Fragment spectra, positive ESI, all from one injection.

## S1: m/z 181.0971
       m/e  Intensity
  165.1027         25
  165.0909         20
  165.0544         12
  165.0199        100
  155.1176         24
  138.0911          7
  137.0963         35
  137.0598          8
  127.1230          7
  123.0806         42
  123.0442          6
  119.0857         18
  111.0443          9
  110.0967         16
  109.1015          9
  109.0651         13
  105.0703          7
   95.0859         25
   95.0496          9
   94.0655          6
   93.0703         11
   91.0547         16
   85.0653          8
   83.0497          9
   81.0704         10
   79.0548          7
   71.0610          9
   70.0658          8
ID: Best ion formula, uncertain: C9H13N2O2+. RT = 8.4 min

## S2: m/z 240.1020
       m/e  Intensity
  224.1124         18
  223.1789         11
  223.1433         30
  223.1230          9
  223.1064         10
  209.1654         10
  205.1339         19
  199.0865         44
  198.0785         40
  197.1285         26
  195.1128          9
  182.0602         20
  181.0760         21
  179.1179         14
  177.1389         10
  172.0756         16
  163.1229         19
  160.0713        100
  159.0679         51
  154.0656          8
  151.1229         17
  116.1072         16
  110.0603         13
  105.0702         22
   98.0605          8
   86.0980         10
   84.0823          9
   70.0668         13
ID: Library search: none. No confident formula. Fragments with one fitting formula: 172.0756 C11H10NO+, 163.1229 C10H15N2+, 154.0656 C11H8N+, 151.1229 C9H15N2+, 116.1072 C6H14NO+, 105.0702 C8H9+. RT = 8.3 min

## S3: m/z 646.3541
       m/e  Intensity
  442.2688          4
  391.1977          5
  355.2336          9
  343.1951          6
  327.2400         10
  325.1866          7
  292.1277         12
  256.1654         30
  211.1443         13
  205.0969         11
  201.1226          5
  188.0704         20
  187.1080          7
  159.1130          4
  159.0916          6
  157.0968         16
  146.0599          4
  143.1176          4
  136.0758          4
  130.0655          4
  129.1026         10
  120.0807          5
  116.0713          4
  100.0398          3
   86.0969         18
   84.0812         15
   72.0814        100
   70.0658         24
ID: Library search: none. No confident formula. Fragments with one fitting formula: 159.0916 C10H11N2+, 129.1026 C6H13N2O+, 86.0969 C5H12N+, 84.0812 C5H10N+. Often a marker: 86.0969 (leucine or isoleucine immonium); isomers are possible. RT = 8.3 min

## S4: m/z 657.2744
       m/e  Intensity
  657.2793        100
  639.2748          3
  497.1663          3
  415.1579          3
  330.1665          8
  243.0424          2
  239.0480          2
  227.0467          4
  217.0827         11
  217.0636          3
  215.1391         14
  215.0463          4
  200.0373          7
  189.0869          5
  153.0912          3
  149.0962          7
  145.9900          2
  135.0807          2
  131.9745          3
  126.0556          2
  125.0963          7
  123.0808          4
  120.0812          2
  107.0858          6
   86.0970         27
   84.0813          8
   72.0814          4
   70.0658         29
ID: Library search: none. No confident formula. Fragments with one fitting formula: 153.0912 C9H13O2+, 149.0962 C10H13O+, 135.0807 C9H11O+, 126.0556 C6H8NO2+, 125.0963 C8H13O+, 123.0808 C8H11O+, 120.0812 C8H10N+, 107.0858 C8H11+, 86.0970 C5H12N+, 84.0813 C5H10N+. Often a marker: 86.0970 (leucine or isoleucine immonium), 84.0813 (lysine or pipecolate immonium); isomers are possible. RT = 8.2 min

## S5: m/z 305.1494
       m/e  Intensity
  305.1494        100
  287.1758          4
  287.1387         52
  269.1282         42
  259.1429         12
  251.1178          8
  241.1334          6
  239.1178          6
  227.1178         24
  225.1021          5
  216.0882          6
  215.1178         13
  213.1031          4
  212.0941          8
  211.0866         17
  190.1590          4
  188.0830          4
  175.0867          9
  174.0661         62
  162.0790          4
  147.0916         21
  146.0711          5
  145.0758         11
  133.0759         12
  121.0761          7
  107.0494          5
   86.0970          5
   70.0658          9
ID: Ion C16H21N2O4+, likely [M+H]+ of C16H20N2O4; structure open. RT = 8.2 min.
Structure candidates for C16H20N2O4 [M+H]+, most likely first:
- OCC1C(O)C(O)C(O)c2nc(CCc3ccccc3)cn21 10%
- none of these 90%
Assigned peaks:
- 70.0658 = C4H8N+
- 86.0970 = C5H12N+
- 107.0494 = C7H7O+ loss of C9H14N2O3
- 121.0761 = C7H9N2+ loss of C9H12O4
- 133.0759 = C8H9N2+ loss of C8H12O4
- 145.0758 = C9H9N2+ loss of C7H12O4
- 147.0916 = C9H11N2+ loss of C7H10O4
- 175.0867 = C10H11N2O+ loss of C6H10O3
- 190.1590 = C13H20N+ loss of C3HNO4
- 211.0866 = C13H11N2O+ loss of C3H10O3
- 212.0941 = C13H12N2O+•
- 213.1031 = C13H13N2O+ loss of C3H8O3
- 215.1178 = C13H15N2O+ loss of C3H6O3
- 225.1021 = C14H13N2O+ loss of C2H8O3
- 227.1178 = C14H15N2O+ loss of C2H6O3
- 239.1178 = C15H15N2O+ loss of CH6O3
- 241.1334 = C15H17N2O+ loss of CH2O2 + H2O
- 251.1178 = C16H15N2O+ loss of 3 H2O
- 269.1282 = C16H17N2O2+ loss of 2 H2O
- 287.1387 = C16H19N2O3+ loss of H2O
- 305.1494 = precursor

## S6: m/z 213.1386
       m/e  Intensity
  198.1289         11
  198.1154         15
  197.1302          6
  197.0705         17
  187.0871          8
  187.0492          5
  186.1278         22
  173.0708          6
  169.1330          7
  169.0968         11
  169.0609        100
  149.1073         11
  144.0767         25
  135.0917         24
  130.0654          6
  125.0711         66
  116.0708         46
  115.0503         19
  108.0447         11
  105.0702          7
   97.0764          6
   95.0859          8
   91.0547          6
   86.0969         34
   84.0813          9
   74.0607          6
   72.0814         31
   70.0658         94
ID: Best ion formula, uncertain: C14H17N2+. Some main peaks are unassigned, so the spectrum may be mixed. RT = 8.2 min

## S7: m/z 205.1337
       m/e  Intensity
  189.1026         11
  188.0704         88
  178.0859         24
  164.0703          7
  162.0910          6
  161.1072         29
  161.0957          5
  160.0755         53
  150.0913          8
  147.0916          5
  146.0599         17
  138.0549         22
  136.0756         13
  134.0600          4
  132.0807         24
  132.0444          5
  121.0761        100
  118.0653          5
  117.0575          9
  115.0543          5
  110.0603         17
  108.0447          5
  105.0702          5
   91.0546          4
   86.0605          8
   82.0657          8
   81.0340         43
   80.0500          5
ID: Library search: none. No confident formula. Precursor loses C2H7N to 160.0755, C3H9N to 146.0599. Fragments with one fitting formula: 161.1072 C10H13N2+, 160.0755 C10H10NO+, 150.0913 C9H12NO+, 146.0599 C9H8NO+, 136.0756 C8H10NO+, 132.0807 C9H10N+, 121.0761 C7H9N2+, 118.0653 C8H8N+, 115.0543 C9H7+, 110.0603 C6H8NO+, 108.0447 C6H6NO+, 105.0702 C8H9+, 86.0605 C4H8NO+, 82.0657 C5H8N+, 81.0340 C5H5O+. RT = 8.4 min

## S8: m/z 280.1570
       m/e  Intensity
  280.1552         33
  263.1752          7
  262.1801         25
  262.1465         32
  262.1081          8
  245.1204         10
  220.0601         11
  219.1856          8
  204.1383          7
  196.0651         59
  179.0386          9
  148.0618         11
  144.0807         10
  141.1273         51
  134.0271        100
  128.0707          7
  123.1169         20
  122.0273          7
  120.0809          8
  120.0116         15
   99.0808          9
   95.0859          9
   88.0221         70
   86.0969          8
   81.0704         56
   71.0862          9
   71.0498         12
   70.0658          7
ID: Ion C12H26NO4S+, likely [M+H]+ of C12H25NO4S; structure open. RT = 8.3 min.
Assigned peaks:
- 70.0658 = C4H8N+
- 71.0498 = C4H7O+
- 71.0862 = C5H11+
- 81.0704 = C6H9+ loss of C6H17NO4S
- 86.0969 = C5H12N+ loss of C7H14O4S
- 88.0221 = C3H6NS+ loss of C9H20O4
- 95.0859 = C7H11+ loss of C5H15NO4S
- 99.0808 = C6H11O+ loss of C6H15NO3S
- 120.0116 = C3H6NO2S+ loss of C9H20O2
- 120.0809 = C8H10N+ loss of C4H16O4S
- 122.0273 = C3H8NO2S+ loss of C9H18O2
- 123.1169 = C9H15+ loss of C3H11NO4S
- 128.0707 = C6H10NO2+ loss of C6H16O2S
- 134.0271 = C4H8NO2S+ loss of C8H18O2
- 141.1273 = C9H17O+ loss of C3H9NO3S
- 144.0807 = C10H10N+ loss of C2H16O4S
- 245.1204 = C12H21O3S+ loss of H2O + NH3
- 262.1465 = C12H24NO3S+ loss of H2O
- 280.1552 = precursor

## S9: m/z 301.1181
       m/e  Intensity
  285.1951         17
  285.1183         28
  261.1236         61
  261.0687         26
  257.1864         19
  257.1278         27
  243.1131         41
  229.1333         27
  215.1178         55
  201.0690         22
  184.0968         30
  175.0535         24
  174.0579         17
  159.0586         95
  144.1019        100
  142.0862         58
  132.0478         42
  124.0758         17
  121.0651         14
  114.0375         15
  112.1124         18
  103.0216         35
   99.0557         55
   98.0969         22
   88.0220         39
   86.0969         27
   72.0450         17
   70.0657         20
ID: The ion is C16H17N2O4+. A better scan would help confirm this. RT = 8.3 min

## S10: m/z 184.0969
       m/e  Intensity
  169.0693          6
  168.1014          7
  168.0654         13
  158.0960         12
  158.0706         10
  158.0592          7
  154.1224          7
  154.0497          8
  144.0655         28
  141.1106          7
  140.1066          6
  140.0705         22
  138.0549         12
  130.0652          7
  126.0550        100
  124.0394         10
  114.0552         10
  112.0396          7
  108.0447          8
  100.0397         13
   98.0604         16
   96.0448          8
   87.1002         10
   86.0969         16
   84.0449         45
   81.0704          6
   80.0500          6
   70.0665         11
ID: Best ion formula, uncertain: C9H14NO3+. Another ion of the same compound would help confirm this. RT = 8.4 min.
Assigned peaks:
- 80.0500 = C5H6N+ loss of C4H8O3
- 81.0704 = C6H9+ loss of C3H5NO3
- 84.0449 = C4H6NO+ loss of C5H8O2
- 86.0969 = C5H12N+ loss of C4H2O3
- 96.0448 = C5H6NO+ loss of C4H8O2
- 98.0604 = C5H8NO+ loss of C4H6O2
- 100.0397 = C4H6NO2+ loss of C5H8O
- 108.0447 = C6H6NO+ loss of C3H8O2
- 112.0396 = C5H6NO2+ loss of C4H8O
- 114.0552 = C5H8NO2+ loss of C4H6O
- 124.0394 = C6H6NO2+ loss of C3H8O
- 126.0550 = C6H8NO2+ loss of C3H6O
- 130.0652 = C9H8N+ loss of 3 H2O
- 138.0549 = C7H8NO2+ loss of C2H6O
- 140.0705 = C7H10NO2+ loss of C2H4O
- 140.1066 = C8H14NO+ loss of CO2
- 144.0655 = C6H10NO3+ loss of C3H4
- 154.0497 = C7H8NO3+ loss of C2H6
- 168.0654 = C8H10NO3+ loss of CH4

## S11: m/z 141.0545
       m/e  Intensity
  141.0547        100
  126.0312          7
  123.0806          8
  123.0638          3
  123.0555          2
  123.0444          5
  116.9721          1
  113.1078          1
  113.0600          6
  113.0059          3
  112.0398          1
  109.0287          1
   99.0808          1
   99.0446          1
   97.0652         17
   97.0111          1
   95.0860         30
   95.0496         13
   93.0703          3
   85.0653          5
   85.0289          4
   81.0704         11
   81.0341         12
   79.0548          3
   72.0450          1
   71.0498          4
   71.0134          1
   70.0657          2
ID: Ion C7H9O3+, likely [M+H]+ of C7H8O3; structure open. RT = 8.3 min.
Structure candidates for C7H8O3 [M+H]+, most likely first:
- Furfuryl acetate, CC(=O)OCc1ccco1 17%
- none of these 83%
Assigned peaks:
- 71.0134 = C3H3O2+ loss of C4H6O
- 71.0498 = C4H7O+ loss of C3H2O2
- 79.0548 = C6H7+ loss of CH2O3
- 81.0341 = C5H5O+ loss of C2H4O2
- 85.0289 = C4H5O2+ loss of C3H4O
- 85.0653 = C5H9O+ loss of C2O2
- 95.0496 = C6H7O+ loss of CH2O2
- 97.0652 = C6H9O+ loss of CO2
- 99.0446 = C5H7O2+ loss of C2H2O
- 109.0287 = C6H5O2+ loss of CH4O
- 113.0600 = C6H9O2+ loss of CO
- 123.0444 = C7H7O2+ loss of H2O
- 126.0312 = C6H6O3+•
- 141.0547 = precursor

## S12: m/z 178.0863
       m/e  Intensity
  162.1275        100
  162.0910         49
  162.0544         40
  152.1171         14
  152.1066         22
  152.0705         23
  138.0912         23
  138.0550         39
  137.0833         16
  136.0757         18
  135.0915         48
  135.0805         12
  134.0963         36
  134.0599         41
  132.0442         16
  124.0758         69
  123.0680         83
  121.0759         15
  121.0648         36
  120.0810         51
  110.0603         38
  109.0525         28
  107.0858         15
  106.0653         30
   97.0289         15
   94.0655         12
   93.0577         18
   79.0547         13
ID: The ion is C10H12NO2+. RT = 8.2 min.
Assigned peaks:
- 79.0547 = C6H7+ loss of C4H5NO2
- 93.0577 = C6H7N+•
- 94.0655 = C6H8N+ loss of C4H4O2
- 97.0289 = C5H5O2+ loss of C5H7N
- 106.0653 = C7H8N+ loss of C3H4O2
- 107.0858 = C8H11+ loss of C2HNO2
- 109.0525 = C6H7NO+•
- 110.0603 = C6H8NO+ loss of C4H4O
- 120.0810 = C8H10N+ loss of C2H2O2
- 121.0648 = C8H9O+ loss of C2H3NO
- 123.0680 = C7H9NO+•
- 124.0758 = C7H10NO+ loss of C3H2O
- 132.0442 = C8H6NO+ loss of C2H6O
- 134.0599 = C8H8NO+ loss of C2H4O
- 134.0963 = C9H12N+ loss of CO2
- 135.0805 = C9H11O+ loss of HNCO
- 136.0757 = C8H10NO+ loss of C2H2O
- 137.0833 = C8H11NO+•
- 138.0550 = C7H8NO2+ loss of C3H4
- 152.0705 = C8H10NO2+ loss of C2H2
- 162.0544 = C9H8NO2+ loss of CH4

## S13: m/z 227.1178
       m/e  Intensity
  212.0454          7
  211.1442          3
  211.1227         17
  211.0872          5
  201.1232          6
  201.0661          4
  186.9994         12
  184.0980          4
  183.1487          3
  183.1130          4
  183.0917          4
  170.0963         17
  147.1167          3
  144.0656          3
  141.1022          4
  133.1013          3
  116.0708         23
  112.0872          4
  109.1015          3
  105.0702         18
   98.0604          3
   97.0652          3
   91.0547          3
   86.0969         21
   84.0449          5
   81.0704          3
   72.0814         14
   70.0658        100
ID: Best ion formula, uncertain: C14H15N2O+. RT = 8.2 min.
Assigned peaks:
- 70.0658 = C4H8N+ loss of C10H7NO
- 72.0814 = C4H10N+ loss of C10H5NO
- 84.0449 = C4H6NO+ loss of C10H9N
- 105.0702 = C8H9+ loss of C6H6N2O
- 170.0963 = C12H12N+ loss of C2H3NO
- 183.0917 = C12H11N2+ loss of C2H4O
- 211.0872 = C13H11N2O+ loss of CH4

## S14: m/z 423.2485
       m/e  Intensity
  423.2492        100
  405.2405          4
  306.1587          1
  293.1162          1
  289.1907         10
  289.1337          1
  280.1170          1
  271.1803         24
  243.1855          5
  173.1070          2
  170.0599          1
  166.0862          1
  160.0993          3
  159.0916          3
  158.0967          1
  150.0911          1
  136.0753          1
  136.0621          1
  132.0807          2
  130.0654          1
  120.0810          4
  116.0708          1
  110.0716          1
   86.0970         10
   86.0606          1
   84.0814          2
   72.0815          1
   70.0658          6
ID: Best ion formula, uncertain: C22H35N2O6+. A better scan would help confirm this. RT = 8.2 min.
Assigned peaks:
- 70.0658 = C4H8N+
- 72.0815 = C4H10N+
- 84.0814 = C5H10N+
- 86.0970 = C5H12N+
- 116.0708 = C5H10NO2+
- 120.0810 = C8H10N+
- 130.0654 = C9H8N+
- 132.0807 = C9H10N+
- 136.0753 = C8H10NO+
- 150.0911 = C9H12NO+
- 158.0967 = C11H12N+
- 159.0916 = C10H11N2+
- 160.0993 = C10H12N2+•
- 170.0599 = C11H8NO+
- 173.1070 = C11H13N2+
- 243.1855 = C16H23N2+ loss of C6H12O6
- 271.1803 = C17H23N2O+ loss of C5H12O5
- 289.1907 = C17H25N2O2+ loss of C5H10O4
- 423.2492 = precursor

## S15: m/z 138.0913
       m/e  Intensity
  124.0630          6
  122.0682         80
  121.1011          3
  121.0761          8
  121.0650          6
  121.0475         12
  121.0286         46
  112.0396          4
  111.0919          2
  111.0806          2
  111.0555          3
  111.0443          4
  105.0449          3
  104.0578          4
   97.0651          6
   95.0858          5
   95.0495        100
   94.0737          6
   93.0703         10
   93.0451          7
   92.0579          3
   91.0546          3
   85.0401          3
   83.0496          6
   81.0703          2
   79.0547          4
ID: The ion is C8H12NO+. Some main peaks are unassigned, so the spectrum may be mixed. RT = 8.3 min

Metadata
Acquired on: Q Exactive
Sample metadata: run type: medium control; medium: modified maltose-yeast extract-malt extract agar
Dataset: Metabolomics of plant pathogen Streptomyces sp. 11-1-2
